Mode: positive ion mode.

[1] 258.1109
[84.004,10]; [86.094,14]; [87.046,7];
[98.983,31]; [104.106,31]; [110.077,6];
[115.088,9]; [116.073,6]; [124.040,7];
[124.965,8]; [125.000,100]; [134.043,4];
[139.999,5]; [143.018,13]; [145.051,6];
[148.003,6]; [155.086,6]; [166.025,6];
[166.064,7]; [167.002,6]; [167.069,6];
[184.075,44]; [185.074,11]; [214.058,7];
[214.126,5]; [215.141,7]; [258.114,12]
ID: Composition C8H21NO6P+; not identified further. Likely class: Glycerophospholipids. This scan alone may not settle the call. RT = 15 s

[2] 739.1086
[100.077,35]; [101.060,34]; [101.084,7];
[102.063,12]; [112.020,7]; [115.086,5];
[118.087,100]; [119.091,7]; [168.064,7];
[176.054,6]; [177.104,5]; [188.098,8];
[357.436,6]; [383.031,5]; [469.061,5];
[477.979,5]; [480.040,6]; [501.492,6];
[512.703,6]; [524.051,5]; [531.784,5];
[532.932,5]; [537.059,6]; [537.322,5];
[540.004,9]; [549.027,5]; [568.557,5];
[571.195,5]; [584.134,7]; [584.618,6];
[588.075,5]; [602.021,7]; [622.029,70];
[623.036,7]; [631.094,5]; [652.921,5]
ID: By mass alone: 118.087 C5H12NO2+, 115.086 C5H11N2O+, 101.060 C5H9O2+. RT = 29 s

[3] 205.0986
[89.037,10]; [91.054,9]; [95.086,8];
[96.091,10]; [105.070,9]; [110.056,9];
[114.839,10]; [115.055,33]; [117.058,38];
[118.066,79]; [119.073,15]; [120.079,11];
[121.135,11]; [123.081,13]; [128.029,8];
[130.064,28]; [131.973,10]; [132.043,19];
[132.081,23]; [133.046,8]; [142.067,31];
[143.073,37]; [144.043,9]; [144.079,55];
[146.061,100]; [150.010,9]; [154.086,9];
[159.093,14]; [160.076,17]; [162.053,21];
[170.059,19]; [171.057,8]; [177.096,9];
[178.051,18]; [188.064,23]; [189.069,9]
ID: Mass differences fit CH2O2 to 159.093. By mass alone: 132.081 C9H10N+, 118.066 C8H8N+, 115.055 C9H7+, 105.070 C8H9+, 91.054 C7H7+. RT = 103 s

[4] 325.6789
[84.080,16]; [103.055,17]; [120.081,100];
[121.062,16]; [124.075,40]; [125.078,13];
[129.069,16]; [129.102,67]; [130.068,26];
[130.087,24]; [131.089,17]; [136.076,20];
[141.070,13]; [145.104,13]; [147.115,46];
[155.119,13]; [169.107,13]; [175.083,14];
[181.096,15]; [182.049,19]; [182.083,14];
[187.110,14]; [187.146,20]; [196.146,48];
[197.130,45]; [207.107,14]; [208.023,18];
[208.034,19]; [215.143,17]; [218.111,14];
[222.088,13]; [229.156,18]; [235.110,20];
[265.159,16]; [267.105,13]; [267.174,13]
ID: By mass alone: 120.081 C8H10N+, 103.055 C8H7+, 84.080 C5H10N+. RT = 113 s

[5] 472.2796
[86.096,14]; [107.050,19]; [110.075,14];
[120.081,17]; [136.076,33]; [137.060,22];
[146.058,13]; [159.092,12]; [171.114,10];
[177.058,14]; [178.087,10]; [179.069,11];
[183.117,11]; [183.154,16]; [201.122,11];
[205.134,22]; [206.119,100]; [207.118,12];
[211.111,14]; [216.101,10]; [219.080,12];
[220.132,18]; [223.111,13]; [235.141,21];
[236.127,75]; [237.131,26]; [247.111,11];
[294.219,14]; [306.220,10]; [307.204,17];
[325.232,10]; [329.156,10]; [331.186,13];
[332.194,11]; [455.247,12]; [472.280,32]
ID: Formula candidates: C26H38N3O5+ (88% of fragment height). By mass alone: 159.092 C10H11N2+, 120.081 C8H10N+, 86.096 C5H12N+. RT = 119 s

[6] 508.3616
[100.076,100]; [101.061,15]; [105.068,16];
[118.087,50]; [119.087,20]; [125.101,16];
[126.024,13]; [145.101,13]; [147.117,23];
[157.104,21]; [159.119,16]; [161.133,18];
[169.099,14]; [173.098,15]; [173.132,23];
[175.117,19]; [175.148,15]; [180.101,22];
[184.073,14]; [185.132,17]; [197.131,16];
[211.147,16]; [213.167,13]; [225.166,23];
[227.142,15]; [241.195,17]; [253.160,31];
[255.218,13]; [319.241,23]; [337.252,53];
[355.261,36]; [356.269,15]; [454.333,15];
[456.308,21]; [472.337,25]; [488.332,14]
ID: Composition C29H50NO6+; not identified further. RT = 142 s

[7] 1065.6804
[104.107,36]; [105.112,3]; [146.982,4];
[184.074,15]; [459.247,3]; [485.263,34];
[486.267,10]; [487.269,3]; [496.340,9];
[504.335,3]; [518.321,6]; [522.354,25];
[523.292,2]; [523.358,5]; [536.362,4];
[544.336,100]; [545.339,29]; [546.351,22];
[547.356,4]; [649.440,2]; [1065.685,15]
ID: Composition C52H104N2NaO14P2+; not identified further. Some main peaks are unassigned, so the spectrum may be mixed. RT = 225 s

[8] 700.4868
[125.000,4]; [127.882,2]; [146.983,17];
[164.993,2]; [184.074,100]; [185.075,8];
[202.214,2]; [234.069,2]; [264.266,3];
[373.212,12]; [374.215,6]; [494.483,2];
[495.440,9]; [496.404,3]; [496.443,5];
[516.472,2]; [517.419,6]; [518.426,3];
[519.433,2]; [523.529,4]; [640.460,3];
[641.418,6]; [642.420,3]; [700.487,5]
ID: Ion formula probably C36H72NNaO8P+. Likely class: Glycerophospholipids. RT = 325 s

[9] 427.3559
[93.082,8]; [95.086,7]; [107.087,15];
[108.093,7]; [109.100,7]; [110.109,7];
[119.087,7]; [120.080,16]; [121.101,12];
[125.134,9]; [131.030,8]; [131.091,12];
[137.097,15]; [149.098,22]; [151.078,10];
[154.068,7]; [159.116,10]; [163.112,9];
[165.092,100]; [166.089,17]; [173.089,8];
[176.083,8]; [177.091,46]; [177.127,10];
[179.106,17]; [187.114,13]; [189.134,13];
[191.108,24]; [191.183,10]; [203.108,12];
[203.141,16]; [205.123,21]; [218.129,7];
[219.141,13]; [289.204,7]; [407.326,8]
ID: Formula candidates: C29H47O2+ (46% of fragment height). By mass alone: 137.097 C9H13O+, 121.101 C9H13+, 107.087 C8H11+, 95.086 C7H11+. RT = 366 s

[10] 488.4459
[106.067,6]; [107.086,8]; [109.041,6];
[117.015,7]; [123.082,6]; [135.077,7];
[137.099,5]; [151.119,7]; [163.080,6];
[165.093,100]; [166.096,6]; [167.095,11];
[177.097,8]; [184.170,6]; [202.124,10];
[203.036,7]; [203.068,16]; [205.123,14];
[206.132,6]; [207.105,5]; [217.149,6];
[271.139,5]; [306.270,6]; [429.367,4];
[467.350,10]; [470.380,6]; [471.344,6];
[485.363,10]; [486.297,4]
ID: Ion formula probably C32H58NO2+. Some main peaks are unassigned, so the spectrum may be mixed. RT = 382 s

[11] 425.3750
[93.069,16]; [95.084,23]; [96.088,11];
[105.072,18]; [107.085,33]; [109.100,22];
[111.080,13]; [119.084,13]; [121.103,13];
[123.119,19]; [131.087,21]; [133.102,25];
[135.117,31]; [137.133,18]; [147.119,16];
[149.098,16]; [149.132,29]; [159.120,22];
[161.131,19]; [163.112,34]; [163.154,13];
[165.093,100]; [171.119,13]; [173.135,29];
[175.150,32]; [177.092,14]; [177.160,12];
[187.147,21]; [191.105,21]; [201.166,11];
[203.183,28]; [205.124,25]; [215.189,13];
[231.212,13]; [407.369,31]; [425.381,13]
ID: Ion formula probably C30H49O+. This scan alone may not settle the call. Some main peaks are unassigned, so the spectrum may be mixed. RT = 389 s

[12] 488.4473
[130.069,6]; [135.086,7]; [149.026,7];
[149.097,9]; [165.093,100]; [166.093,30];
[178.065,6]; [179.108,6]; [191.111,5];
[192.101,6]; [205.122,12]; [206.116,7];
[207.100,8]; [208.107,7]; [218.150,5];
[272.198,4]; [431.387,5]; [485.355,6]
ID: Composition C32H58NO2+; not identified further. Some main peaks are unassigned, so the spectrum may be mixed. RT = 408 s

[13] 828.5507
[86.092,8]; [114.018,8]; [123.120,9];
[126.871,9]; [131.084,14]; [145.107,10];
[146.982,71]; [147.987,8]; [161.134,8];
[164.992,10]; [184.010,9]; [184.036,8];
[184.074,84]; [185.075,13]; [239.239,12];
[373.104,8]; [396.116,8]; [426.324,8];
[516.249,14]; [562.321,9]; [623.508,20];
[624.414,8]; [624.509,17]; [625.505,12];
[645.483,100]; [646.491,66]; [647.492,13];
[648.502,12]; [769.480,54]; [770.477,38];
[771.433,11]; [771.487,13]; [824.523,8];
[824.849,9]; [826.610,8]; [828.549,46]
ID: Tentatively the lipid PC 38:6 (C46H80NO8P, [M+Na]+). RT = 427 s

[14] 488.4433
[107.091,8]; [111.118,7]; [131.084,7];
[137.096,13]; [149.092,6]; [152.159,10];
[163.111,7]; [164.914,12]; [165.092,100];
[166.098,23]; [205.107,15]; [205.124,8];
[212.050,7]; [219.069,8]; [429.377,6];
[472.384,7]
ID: Ion formula probably C32H58NO2+. This scan alone may not settle the call. RT = 441 s

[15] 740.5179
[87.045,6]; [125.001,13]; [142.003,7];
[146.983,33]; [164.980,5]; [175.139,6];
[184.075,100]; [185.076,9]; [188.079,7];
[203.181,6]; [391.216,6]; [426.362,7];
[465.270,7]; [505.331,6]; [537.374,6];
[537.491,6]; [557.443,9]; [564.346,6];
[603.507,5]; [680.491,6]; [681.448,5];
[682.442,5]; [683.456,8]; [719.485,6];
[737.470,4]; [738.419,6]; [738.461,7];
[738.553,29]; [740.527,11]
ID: Ion formula probably C41H75NO8P+. RT = 446 s

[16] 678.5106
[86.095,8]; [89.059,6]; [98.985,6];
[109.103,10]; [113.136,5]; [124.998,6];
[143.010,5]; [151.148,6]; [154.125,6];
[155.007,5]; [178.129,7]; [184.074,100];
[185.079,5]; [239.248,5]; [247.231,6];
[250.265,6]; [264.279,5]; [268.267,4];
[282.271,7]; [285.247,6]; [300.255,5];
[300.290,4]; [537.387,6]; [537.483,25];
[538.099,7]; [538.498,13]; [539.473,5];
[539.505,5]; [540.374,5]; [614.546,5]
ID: Probably PC 28:0, C36H72NO8P, as [M+H]+. This scan alone may not settle the call. RT = 480 s

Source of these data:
Species: Mus musculus
MS platform: impact
Material: feces
Genotype: ApoE knockout
Dataset: ApoE-Knockout Mice Hypoxia Antibiotics
